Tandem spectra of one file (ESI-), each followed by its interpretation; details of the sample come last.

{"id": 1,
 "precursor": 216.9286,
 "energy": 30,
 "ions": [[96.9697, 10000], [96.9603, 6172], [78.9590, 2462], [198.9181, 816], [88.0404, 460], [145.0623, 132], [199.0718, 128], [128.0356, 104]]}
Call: Reads as inorganic or metal-containing ion. The spectrum may be mixed. Elutes at 0.7 min.

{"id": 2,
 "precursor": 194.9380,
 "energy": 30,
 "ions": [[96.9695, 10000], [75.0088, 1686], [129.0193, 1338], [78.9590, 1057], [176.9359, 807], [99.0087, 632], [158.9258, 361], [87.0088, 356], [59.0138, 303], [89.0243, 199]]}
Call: Reads as salt cluster ion (H4O8SP-). The spectrum may be mixed. Elutes at 0.7 min.

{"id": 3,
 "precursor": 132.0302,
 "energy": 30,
 "ions": [[115.0036, 10000, "C4H3O4- (loss of NH3)"], [132.0302, 3489, "precursor"], [88.0404, 3442, "C3H6NO2- (loss of CO2)"], [71.0138, 2917, "C3H3O2- (loss of CH3NO2)"], [72.9931, 714, "C2HO3- (loss of C2H5NO)"], [89.0243, 637, "C3H5O3- (loss of HNCO)"], [102.0197, 570, "C3H4NO3- (loss of CH2O)"], [96.9696, 371], [70.0298, 359], [58.0298, 299]]}
Call: [M-H]- of C4H7NO4: Aspartic acid, NC(CC(=O)O)C(=O)O. A better scan would help confirm this. Elutes at 0.7 min.
Possible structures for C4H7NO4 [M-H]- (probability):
- Aspartic acid, NC(CC(=O)O)C(=O)O, p=0.90
- something else, p=0.10

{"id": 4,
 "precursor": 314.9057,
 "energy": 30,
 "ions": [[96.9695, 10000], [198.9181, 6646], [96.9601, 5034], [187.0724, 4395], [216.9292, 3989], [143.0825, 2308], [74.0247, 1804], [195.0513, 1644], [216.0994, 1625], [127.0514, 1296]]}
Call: Reads as inorganic or metal-containing ion. A better scan would help confirm this. Elutes at 0.7 min.

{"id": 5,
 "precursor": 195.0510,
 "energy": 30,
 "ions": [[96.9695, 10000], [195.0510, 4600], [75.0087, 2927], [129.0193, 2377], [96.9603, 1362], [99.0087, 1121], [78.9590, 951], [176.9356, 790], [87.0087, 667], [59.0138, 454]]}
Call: The ion is C6H11O7-. Much of the strong signal is not assigned to this ion. The spectrum may be mixed. Elutes at 0.7 min.

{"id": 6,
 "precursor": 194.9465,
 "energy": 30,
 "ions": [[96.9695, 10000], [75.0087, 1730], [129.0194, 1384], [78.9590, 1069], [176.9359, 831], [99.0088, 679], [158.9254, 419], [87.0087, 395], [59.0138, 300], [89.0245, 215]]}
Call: Reads as salt cluster ion (C2H5O6PK-). Elutes at 0.7 min.

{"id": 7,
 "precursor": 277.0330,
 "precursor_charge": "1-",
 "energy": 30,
 "ions": [[96.9695, 10000, "H2O4P-"], [116.0717, 839], [78.9590, 645, "O3P-"], [78.9857, 110]]}
Call: The ion is C6H14O10P-. Elutes at 0.7 min.
Possible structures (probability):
- Xylitol 5-phosphate, O=P(O)(O)OCC(O)C(O)C(O)CO as [M+HCOO]-, p=0.30
- O=P(O)(O)OC(O)C(O)C(O)C(O)C(O)CO as [M-H]-, p=0.04
- something else, p=0.66

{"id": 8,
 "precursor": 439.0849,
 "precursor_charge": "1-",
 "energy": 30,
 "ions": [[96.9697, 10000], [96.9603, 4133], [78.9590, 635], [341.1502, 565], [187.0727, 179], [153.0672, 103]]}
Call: Candidate ion formulas, none certain: C17H20N4O6PS-, score 0.34. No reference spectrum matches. Elutes at 0.7 min.

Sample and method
Organism: Lacticaseibacillus casei
Instrument: Thermo Orbitrap Exploris 120
This injection: treatment: hydrogen peroxide oxidative stress; material: bacterial cells; genotype: wild type; time: 2 hours; medium: MRS; dose: 1.5 mM; method: negative ion mode, reversed phase
Data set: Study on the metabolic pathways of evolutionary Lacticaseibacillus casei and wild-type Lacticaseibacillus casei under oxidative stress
